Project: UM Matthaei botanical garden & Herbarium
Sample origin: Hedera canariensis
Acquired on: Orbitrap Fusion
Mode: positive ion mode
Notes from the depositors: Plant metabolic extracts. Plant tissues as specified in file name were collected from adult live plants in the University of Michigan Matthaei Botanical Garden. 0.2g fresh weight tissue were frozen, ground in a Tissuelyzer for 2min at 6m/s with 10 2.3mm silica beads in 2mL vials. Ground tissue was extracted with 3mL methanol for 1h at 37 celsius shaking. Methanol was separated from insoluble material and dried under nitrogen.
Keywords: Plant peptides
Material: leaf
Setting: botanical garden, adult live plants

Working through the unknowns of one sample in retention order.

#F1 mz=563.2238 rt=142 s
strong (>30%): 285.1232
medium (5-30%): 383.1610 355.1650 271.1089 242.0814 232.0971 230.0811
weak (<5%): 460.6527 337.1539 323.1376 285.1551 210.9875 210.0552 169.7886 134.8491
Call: Candidate ion formulas, none certain: C27H35N2O11+ (score 0.52, explains 77%). If C27H35N2O11+: main product ions: 383.1610 C21H23N2O5+, 355.1650 C20H23N2O4+, 285.1551 C11H25O8+, 285.1232 C16H17N2O3+, 271.1089 C15H15N2O3+, 242.0814 C14H12NO3+, 232.0971 C13H14NO3+, 230.0811 C13H12NO3+, 210.0552 C13H8NO2+.

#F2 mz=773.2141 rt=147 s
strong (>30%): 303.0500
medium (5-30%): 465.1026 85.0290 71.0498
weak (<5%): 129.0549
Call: C33H41O21+; most likely C33H40O21 as [M+H]+. No structure assigned. Likely class: Flavonoids.
Peak assignments: 71.0498 C4H7O+; 85.0290 C4H5O2+; 303.0500 C15H11O7+; 465.1026 C21H21O12+
Ranked candidates for C33H40O21 [M+H]+: CC1OC(OC2C(Oc3c(-c4ccc(O)c(O)c4)oc4cc(OC5OC(CO)C(O)C(O)C5O)cc(O)c4c3=O)OC(CO)C(O)C2O)C(O)C(O)C1O: 8%; CC1OC(OCC2OC(Oc3c(-c4ccc(O)cc4)oc4cc(O)c(OC5OC(CO)C(O)C(O)C5O)c(O)c4c3=O)C(O)C(O)C2O)C(O)C(O)C1O: 4%; CC1OC(OCC2OC(Oc3cc(O)c4c(=O)c(OC5OC(CO)C(O)C(O)C5O)c(-c5ccc(O)c(O)c5)oc4c3)C(O)C(O)C2O)C(O)C(O)C1O: 3%; not listed: 85%

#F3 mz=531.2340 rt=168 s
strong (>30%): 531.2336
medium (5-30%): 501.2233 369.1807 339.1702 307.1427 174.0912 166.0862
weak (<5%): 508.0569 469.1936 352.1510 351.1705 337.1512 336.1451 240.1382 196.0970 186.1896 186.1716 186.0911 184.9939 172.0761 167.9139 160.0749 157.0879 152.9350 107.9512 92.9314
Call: C27H35N2O9+; most likely C27H34N2O9 as [M+H]+. No structure assigned.
Peak assignments: 160.0749 C10H10NO+; 166.0862 C9H12NO2+; 172.0761 C11H10NO+; 174.0912 C11H12NO+; 186.0911 C12H12NO+; 196.0970 C10H14NO3+; 240.1382 C16H18NO+; 336.1451 C17H22NO6+; 339.1702 C20H23N2O3+; 351.1705 C21H23N2O3+; 369.1807 C21H25N2O4+; 501.2233 C26H33N2O8+ (CH2O lost); 531.2336 C27H35N2O9+ precursor

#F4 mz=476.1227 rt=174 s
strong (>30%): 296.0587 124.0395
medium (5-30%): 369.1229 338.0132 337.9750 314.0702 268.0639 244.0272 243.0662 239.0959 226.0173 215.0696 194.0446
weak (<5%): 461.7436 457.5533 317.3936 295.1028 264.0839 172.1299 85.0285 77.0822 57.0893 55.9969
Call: Mass differences fit C6H10O5 to 314.0702, C6H12O6 to 296.0587. Low-mass fragments fit 124.0395 C6H6NO2+.

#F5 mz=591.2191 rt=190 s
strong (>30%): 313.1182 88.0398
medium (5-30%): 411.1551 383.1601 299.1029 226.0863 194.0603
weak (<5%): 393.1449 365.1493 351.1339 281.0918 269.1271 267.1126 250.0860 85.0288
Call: Candidate ion formulas, none certain: C28H35N2O12+ (score 0.81, explains 95%). Top candidate: [M+H]+ of C28H34N2O12. If C28H35N2O12+: fragment formulas: 411.1551 C22H23N2O6+, 383.1601 C21H23N2O5+, 365.1493 C21H21N2O4+, 313.1182 C17H17N2O4+, 299.1029 C16H15N2O4+, 267.1126 C16H15N2O2+, 226.0863 C14H12NO2+, 194.0603 C13H8NO+, 88.0398 C3H6NO2+.

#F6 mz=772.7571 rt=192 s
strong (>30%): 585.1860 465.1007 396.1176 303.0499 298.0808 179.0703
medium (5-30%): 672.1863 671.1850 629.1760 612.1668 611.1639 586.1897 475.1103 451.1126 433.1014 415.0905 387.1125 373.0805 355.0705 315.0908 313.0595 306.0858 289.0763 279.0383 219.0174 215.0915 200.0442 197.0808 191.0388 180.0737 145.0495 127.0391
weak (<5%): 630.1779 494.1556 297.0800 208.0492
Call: Low-mass fragments fit 145.0495 C6H9O4+, 127.0391 C6H7O3+.

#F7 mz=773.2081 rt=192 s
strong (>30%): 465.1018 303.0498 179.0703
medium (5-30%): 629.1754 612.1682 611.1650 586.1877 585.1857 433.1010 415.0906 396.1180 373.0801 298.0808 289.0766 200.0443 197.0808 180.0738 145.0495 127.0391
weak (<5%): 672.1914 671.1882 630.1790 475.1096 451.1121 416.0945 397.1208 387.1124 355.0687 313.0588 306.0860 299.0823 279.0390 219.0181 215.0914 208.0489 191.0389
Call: Low-mass fragments fit 145.0495 C6H9O4+, 127.0391 C6H7O3+.

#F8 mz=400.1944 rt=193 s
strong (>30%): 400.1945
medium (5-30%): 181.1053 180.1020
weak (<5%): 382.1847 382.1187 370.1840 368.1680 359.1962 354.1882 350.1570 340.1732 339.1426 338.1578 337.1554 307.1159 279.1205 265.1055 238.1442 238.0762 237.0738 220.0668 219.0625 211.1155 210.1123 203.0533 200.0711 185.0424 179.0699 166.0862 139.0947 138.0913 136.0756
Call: Mass differences fit H2O to 382.1847, CH2O to 370.1840, CH4O to 368.1680, C2H4O2 to 340.1732. Low-mass fragments fit 138.0913 C8H12NO+.

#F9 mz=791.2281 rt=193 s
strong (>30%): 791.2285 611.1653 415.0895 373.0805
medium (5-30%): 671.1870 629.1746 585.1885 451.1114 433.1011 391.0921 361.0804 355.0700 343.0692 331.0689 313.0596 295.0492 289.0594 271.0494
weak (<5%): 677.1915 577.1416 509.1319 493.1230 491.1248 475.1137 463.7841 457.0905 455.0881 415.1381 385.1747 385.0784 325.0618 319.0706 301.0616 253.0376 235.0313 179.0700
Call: Mass differences fit C6H10O5 to 629.1746, C6H12O6 to 611.1653.

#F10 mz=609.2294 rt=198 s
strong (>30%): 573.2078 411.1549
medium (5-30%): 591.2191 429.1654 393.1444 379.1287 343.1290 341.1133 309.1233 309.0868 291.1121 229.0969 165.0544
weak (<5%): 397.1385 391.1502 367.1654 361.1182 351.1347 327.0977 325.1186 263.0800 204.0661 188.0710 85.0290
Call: C28H37N2O13+; most likely C28H36N2O13 as [M+H]+. No structure assigned.
Peak assignments: 165.0544 C9H9O3+; 229.0969 C13H13N2O2+; 291.1121 C18H15N2O2+; 309.0868 C17H13N2O4+; 309.1233 C18H17N2O3+; 327.0977 C17H15N2O5+; 341.1133 C18H17N2O5+; 343.1290 C18H19N2O5+; 391.1502 C19H23N2O7+; 411.1549 C22H23N2O6+; 429.1654 C22H25N2O7+; 573.2078 C28H33N2O11+ (2 H2O lost); 591.2191 C28H35N2O12+ (H2O lost)

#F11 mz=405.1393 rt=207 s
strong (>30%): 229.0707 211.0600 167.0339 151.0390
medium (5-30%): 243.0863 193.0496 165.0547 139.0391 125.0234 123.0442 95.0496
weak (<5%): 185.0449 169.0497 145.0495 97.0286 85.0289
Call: [M+H]+ of C17H24O11; a weak lead is Kingiside, COC(=O)C1=COC(OC2OC(CO)C(O)C(O)C2O)C2C(C)OC(=O)CC12 or something close to it. Likely class: Organooxygen compounds.
Peak assignments: 95.0496 C6H7O+; 123.0442 C7H7O2+; 125.0234 C6H5O3+; 139.0391 C7H7O3+; 151.0390 C8H7O3+; 165.0547 C9H9O3+; 167.0339 C8H7O4+; 193.0496 C10H9O4+; 211.0600 C10H11O5+; 229.0707 C10H13O6+; 243.0863 C11H15O6+
Ranked candidates for C17H24O11 [M+H]+: Kingiside, COC(=O)C1=COC(OC2OC(CO)C(O)C(O)C2O)C2C(C)OC(=O)CC12: 70%; COC(=O)C1=COC(OC2OC(CO)C(O)C(O)C2O)C(C2CO2)C1CC=O: 6%; not listed: 24%

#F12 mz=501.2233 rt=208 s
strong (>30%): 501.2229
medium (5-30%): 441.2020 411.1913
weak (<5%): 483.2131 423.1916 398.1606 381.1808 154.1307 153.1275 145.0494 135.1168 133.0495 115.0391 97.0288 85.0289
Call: C26H33N2O8+; most likely C26H32N2O8 as [M+H]+. No structure assigned.
Peak assignments: 133.0495 C5H9O4+; 153.1275 C10H17O+; 381.1808 C22H25N2O4+; 411.1913 C23H27N2O5+ (C3H6O3 lost); 423.1916 C24H27N2O5+ (C2H6O3 lost); 441.2020 C24H29N2O6+ (C2H4O2 lost); 483.2131 C26H31N2O7+ (H2O lost); 501.2229 C26H33N2O8+ precursor

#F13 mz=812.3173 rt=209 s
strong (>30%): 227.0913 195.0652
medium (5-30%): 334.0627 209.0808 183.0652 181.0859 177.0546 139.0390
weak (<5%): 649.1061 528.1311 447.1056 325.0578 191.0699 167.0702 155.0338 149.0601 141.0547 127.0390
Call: [M+NH4]+ of C34H50O21; a weak lead is COC(=O)C1=COC(OC2OC(COC3CC4C(C(=O)OC)=COC(OC5OC(CO)C(O)C(O)C5O)C4C(C)O3)C(O)C(O)C2O)C2C(C)OC(O)CC12 or something close to it. Likely class: Organooxygen compounds.
Peak assignments: 139.0390 C7H7O3+; 141.0547 C7H9O3+; 167.0702 C9H11O3+; 177.0546 C10H9O3+; 181.0859 C10H13O3+; 183.0652 C9H11O4+; 195.0652 C10H11O4+; 209.0808 C11H13O4+; 227.0913 C11H15O5+
Ranked candidates for C34H50O21 [M+NH4]+: COC(=O)C1=COC(OC2OC(COC3CC4C(C(=O)OC)=COC(OC5OC(CO)C(O)C(O)C5O)C4C(C)O3)C(O)C(O)C2O)C2C(C)OC(O)CC12: 21%; COC(=O)C1=COC(OC2OC(CO)C(O)C(O)C2O)C2C(C)OC(OC3C(OC4OC=C(C(=O)OC)C5CC(O)OC(C)C45)OC(CO)C(O)C3O)CC12 (in silico): 3%; not listed: 76%

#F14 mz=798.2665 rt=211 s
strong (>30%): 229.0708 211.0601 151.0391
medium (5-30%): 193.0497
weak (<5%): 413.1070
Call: [2M+NH4]+ of C16H22O11; a weak lead is Secologanoside 7-methyl ester, C=CC1C(OC2OC(CO)C(O)C(O)C2O)OC=C(C(=O)O)C1CC(=O)O or something close to it. Likely class: Prenol lipids. Another ion of the same compound would help confirm this.
Peak assignments: 151.0391 C8H7O3+; 193.0497 C10H9O4+; 211.0601 C10H11O5+; 229.0708 C10H13O6+

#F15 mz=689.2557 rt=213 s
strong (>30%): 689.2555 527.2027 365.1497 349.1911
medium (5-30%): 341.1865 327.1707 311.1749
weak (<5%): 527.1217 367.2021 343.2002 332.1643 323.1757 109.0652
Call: Mass differences fit C6H10O5 to 527.2027, C12H20O10 to 365.1497. Candidate ion formulas, none certain: C33H41N2O14+ (score 0.20, explains 86%).
